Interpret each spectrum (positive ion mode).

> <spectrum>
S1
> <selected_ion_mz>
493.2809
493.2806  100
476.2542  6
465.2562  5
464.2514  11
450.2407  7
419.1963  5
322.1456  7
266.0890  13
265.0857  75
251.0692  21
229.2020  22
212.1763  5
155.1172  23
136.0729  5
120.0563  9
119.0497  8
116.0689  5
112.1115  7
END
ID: [M+H]+ of C28H36N4O4; a weak lead is O=C1CC2NCCCNCCCCN(CCCN1)C(=O)C1c3c(cccc32)OC1c1ccc(O)cc1 or something close to it. Eluted at 210 s.
Assigned peaks: 493.2806: C28H37N4O4+ (precursor); 476.2542: C28H34N3O4+ (loss of NH3); 419.1963: C25H27N2O4+ (loss of C3H10N2); 265.0857: C17H13O3+; 251.0692: C16H11O3+; 229.2020: C11H25N4O+; 212.1763: C11H22N3O+; 155.1172: C8H15N2O+; 120.0563: C6H6N3+; 119.0497: C8H7O+; 112.1115: C7H14N+
Structure candidates for C28H36N4O4 [M+H]+, most likely first: O=C1C2c3cc(ccc3OC2c2ccc(O)cc2)C2CC(O)=NCCCN1CCCCNCCCN2 27%; O=C1CC2NCCCNCCCCN(CCCN1)C(=O)C=Cc1ccc(O)c(c1)Oc1ccc2cc1 15%; O=C1CC2NCCCNCCCCN(CCCN1)C(=O)C1c3c(cccc32)OC1c1ccc(O)cc1 14%; other 44%

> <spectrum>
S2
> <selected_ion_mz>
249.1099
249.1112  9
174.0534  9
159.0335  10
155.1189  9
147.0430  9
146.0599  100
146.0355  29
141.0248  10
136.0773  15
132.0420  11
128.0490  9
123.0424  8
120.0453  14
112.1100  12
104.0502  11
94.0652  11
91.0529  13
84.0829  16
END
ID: Ion formula C12H18NaO4+; adduct and structure open. This ion alone may not settle the call. Some main peaks are unassigned, so the spectrum may be mixed. Eluted at 211 s.

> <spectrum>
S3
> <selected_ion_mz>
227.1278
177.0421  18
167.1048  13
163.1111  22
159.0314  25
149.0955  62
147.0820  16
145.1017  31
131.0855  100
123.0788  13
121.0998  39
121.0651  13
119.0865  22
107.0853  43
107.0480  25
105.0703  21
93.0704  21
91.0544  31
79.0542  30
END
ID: [M+H]+ of C12H18O4; best candidate, uncertain: 12-hydroxyjasmonic acid, O=C(O)CC1CCC(=O)C1CC=CCCO. Eluted at 212 s.
Assigned peaks: 163.1111: C11H15O+ (loss of CH2O2 + H2O); 149.0955: C10H13O+ (loss of C2H6O3); 145.1017: C11H13+ (loss of CH6O4); 131.0855: C10H11+ (loss of C2H8O4); 121.0651: C8H9O+; 107.0853: C8H11+; 105.0703: C8H9+; 93.0704: C7H9+; 91.0544: C7H7+; 79.0542: C6H7+
Structure candidates for C12H18O4 [M+H]+, most likely first: 12-hydroxyjasmonic acid, O=C(O)CC1CCC(=O)C1CC=CCCO 53%; 4'-hydroxyjasmonic acid, CC(O)C=CCC1C(=O)CCC1CC(=O)O 7%; 8-hydroxyjasmonic acid, CCC=CC(O)C1C(=O)CCC1CC(=O)O 3%; other 37%

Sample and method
Source: Acinonyx jubatus
Acquired on: maXis
Study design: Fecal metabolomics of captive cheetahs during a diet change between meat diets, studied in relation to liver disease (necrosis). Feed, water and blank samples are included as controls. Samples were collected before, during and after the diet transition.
This injection: method: C18 positive ESI maXis; treatment: original diet (Special Beef); material: feces; health: healthy
Dataset: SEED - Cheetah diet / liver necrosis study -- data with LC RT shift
